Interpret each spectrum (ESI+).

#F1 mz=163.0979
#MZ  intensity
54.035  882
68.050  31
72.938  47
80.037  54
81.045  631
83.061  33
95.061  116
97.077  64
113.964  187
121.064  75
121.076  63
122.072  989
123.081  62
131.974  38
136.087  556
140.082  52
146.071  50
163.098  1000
Fragments with one fitting formula: 146.071 C8H8N3+, 136.087 C7H10N3+, 123.081 C8H11O+, 122.072 C6H8N3+, 121.076 C7H9N2+, 97.077 C5H9N2+, 95.061 C5H7N2+, 81.045 C4H5N2+. Formula: undetermined. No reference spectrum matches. Elutes at 558 s.

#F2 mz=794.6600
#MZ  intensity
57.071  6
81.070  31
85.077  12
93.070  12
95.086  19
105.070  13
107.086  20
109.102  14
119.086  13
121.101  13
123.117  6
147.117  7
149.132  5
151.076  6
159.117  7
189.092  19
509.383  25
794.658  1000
Fragments with one fitting formula: 159.117 C12H15+, 149.132 C11H17+, 147.117 C11H15+, 123.117 C9H15+, 121.101 C9H13+, 119.086 C9H11+, 109.102 C8H13+, 107.086 C8H11+, 105.070 C8H9+, 95.086 C7H11+, 93.070 C7H9+, 85.077 C4H9N2+, 81.070 C6H9+, 57.071 C4H9+. Formula: undetermined. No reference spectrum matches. Elutes at 556 s.

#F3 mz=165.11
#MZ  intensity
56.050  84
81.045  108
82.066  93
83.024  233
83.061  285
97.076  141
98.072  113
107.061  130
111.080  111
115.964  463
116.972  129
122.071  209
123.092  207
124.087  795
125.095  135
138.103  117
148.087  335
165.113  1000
Fragments with one fitting formula: 98.072 C4H8N3+, 97.076 C5H9N2+, 83.061 C4H7N2+, 82.066 C5H8N+. Formula: undetermined. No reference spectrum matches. Elutes at 555 s.

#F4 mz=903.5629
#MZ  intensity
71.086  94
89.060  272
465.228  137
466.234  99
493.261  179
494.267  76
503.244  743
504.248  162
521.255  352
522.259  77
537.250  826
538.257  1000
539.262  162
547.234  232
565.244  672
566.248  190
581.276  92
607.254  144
Fragments with one fitting formula: 89.060 C4H9O2+, 71.086 C5H11+. Commonly read as 89.060 (polyethylene glycol unit), though other structures fit. Formula: undetermined. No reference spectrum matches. Elutes at 556 s.

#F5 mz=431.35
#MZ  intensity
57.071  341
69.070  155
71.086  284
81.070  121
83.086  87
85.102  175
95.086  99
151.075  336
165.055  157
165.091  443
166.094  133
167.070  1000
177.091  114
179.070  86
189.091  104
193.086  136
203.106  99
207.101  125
Fragments with one fitting formula: 95.086 C7H11+, 85.102 C6H13+, 83.086 C6H11+, 81.070 C6H9+, 71.086 C5H11+, 69.070 C5H9+. Formula: undetermined. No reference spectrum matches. Elutes at 556 s.

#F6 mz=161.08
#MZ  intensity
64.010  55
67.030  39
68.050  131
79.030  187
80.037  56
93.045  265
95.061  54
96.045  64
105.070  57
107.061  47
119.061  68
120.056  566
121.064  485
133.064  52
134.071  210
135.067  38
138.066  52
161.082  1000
Fragments with one fitting formula: 107.061 C6H7N2+, 96.045 C5H6NO+, 95.061 C5H7N2+, 93.045 C5H5N2+, 79.030 C4H3N2+, 68.050 C4H6N+, 67.030 C3H3N2+. Formula: undetermined. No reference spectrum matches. Elutes at 557 s.

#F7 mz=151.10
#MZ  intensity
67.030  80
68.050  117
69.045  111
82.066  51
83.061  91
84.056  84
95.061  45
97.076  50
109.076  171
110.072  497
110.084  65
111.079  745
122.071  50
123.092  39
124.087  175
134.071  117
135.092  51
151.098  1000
Fragments with one fitting formula: 110.072 C5H8N3+, 109.076 C6H9N2+, 97.076 C5H9N2+, 95.061 C5H7N2+, 84.056 C3H6N3+, 83.061 C4H7N2+, 82.066 C5H8N+, 69.045 C3H5N2+, 68.050 C4H6N+, 67.030 C3H3N2+. Commonly read as 110.072 (histidine immonium), though other structures fit. Formula: undetermined. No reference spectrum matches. Elutes at 557 s.

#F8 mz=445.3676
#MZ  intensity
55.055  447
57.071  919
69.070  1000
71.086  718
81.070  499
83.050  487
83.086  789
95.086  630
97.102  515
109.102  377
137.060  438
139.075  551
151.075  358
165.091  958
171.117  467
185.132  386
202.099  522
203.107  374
Fragments with one fitting formula: 171.117 C13H15+, 109.102 C8H13+, 97.102 C7H13+, 95.086 C7H11+, 83.086 C6H11+, 83.050 C5H7O+, 81.070 C6H9+, 71.086 C5H11+, 69.070 C5H9+, 55.055 C4H7+. Formula: undetermined. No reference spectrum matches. Elutes at 557 s.

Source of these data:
Organism: Euphorbiaceae
MS platform: Q-Exactive Plus
Preparation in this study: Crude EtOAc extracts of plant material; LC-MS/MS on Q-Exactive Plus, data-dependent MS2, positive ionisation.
Extract: ethyl acetate
Method: Q-Exactive Plus, ddMS2, positive mode
Material: plant crude extract
Setting: New Caledonia
Dataset: New Caledonian Euphorbiaceae part2
